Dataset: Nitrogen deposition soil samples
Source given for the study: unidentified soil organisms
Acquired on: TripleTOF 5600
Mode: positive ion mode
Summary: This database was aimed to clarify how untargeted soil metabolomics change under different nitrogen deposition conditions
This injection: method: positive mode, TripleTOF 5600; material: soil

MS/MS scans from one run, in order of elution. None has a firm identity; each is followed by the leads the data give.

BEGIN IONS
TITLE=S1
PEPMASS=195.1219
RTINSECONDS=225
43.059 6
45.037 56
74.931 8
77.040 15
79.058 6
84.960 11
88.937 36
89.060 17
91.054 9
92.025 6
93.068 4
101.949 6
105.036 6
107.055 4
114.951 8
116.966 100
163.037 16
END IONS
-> Small ions: 91.054 C7H7+, 89.060 C4H9O2+.

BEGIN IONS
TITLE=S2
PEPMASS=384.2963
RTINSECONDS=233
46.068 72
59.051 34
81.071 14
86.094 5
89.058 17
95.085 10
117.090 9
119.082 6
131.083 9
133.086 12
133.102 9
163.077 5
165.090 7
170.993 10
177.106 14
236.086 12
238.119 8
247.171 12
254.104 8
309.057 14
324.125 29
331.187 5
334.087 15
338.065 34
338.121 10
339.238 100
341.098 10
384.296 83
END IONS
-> Mass differences fit C2H7N to 339.238. Small ions: 81.071 C6H9+.

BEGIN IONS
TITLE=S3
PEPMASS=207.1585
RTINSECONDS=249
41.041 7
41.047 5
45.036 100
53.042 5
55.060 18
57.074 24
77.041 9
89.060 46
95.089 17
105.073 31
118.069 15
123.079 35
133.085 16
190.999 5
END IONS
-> Ion formula C10H23O4+; adduct and structure open. Some main peaks are unassigned, so the spectrum may be mixed.

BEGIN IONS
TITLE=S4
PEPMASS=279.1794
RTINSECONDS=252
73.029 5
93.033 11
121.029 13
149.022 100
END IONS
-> Ion formula probably C13H27O6+.

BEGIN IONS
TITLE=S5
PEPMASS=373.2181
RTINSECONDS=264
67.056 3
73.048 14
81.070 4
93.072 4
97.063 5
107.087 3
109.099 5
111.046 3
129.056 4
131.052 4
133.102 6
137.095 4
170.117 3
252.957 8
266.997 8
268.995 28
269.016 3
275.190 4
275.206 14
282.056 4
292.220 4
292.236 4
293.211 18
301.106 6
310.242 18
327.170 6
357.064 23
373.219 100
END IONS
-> Small ions: 133.102 C10H13+, 107.087 C8H11+, 81.070 C6H9+.

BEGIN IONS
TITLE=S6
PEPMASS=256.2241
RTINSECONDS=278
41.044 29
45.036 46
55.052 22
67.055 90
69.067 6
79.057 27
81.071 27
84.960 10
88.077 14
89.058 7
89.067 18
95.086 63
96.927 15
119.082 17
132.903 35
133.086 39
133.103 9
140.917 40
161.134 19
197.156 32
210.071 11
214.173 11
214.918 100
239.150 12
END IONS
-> Small ions: 89.058 C4H9O2+.

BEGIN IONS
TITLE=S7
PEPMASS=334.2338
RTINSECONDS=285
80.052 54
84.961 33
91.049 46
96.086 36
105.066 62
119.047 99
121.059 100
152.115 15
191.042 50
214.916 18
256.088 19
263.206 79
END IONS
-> Ion formula probably C18H33NNaO3+. Another ion of the same compound would help confirm this.

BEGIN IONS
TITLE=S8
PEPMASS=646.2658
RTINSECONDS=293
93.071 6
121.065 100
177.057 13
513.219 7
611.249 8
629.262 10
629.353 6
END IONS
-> Small ions: 93.071 C7H9+. Formula candidates: C36H40NO10+ (81% of fragment height).

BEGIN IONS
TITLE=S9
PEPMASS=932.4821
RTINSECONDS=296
71.049 9 C4H7O+
129.055 9 C6H9O3+
147.056 20
231.088 16 C10H15O6+
273.101 22
285.191 32
309.118 17 C12H21O9+
427.278 22
445.298 100
471.172 24
471.180 12 C29H27O6+
END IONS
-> Ion formula probably C45H74NO19+. (p = 0.70)

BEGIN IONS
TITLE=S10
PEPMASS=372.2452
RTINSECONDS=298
73.049 3
89.060 2
251.968 3
266.997 9
268.002 13
311.144 2
340.187 5
356.069 5
356.209 40 C24H26N3+
356.234 6
357.219 4
372.242 100 precursor
END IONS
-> Tentatively Gentian violet cation, CN(C)c1ccc(C(=C2C=CC(=[N+](C)C)C=C2)c2ccc(N(C)C)cc2)cc1 (C25H30N3, [M]+). This scan alone may not settle the call. (p = 0.68).
Chance of each structure for C25H30N3 [M]+: Gentian violet cation, CN(C)c1ccc(C(=C2C=CC(=[N+](C)C)C=C2)c2ccc(N(C)C)cc2)cc1: 0.68; other: 0.32

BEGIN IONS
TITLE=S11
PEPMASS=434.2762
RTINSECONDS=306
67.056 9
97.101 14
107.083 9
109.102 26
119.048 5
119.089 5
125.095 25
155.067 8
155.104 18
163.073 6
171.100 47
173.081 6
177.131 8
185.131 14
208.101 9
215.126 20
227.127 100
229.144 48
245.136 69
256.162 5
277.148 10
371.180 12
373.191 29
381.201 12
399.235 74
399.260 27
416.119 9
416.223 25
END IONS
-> Small ions: 109.102 C8H13+, 97.101 C7H13+. Formula candidates: C21H40NO8+ (67% of fragment height).

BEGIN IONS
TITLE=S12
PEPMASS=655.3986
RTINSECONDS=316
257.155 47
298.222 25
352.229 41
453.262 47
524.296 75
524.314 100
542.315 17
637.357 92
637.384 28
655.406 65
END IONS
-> Mass differences fit H2O to 637.384. Formula candidates: C37H55N2O8+ (100% of fragment height).

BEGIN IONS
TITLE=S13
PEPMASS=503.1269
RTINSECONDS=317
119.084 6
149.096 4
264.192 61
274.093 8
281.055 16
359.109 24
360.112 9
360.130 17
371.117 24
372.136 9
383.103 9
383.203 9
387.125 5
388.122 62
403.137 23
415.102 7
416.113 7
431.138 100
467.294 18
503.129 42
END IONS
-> Formula candidates: C18H28KN2O12+ (89% of fragment height).

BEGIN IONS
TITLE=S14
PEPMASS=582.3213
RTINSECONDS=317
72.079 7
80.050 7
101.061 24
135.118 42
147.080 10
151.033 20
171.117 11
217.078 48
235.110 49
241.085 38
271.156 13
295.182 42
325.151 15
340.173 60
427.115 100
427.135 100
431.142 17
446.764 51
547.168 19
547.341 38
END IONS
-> Small ions: 171.117 C13H15+, 101.061 C5H9O2+, 80.050 C5H6N+, 72.079 C4H10N+.

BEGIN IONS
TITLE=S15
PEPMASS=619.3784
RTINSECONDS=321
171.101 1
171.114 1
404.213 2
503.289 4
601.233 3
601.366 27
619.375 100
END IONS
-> Mass differences fit H2O to 601.366. Formula candidates: C30H55N2O11+ (88% of fragment height).

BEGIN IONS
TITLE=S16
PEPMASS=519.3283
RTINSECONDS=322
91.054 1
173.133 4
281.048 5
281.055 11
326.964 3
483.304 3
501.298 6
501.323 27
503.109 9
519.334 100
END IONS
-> Mass differences fit 2 H2O to 483.304. Small ions: 173.133 C13H17+, 91.054 C7H7+.

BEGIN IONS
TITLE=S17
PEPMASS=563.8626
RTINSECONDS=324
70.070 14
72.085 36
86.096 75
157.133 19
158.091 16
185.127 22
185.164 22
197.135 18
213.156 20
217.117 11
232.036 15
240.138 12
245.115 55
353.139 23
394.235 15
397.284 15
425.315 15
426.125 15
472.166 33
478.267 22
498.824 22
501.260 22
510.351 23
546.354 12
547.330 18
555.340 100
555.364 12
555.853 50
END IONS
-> Small ions: 86.096 C5H12N+.

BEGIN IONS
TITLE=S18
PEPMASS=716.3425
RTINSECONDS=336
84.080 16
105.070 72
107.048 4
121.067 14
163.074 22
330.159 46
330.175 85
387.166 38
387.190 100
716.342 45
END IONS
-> Small ions: 105.070 C8H9+, 84.080 C5H10N+.

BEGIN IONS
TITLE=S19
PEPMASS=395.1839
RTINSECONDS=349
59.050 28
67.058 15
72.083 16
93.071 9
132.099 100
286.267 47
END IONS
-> Small ions: 93.071 C7H9+, 59.050 C3H7O+.
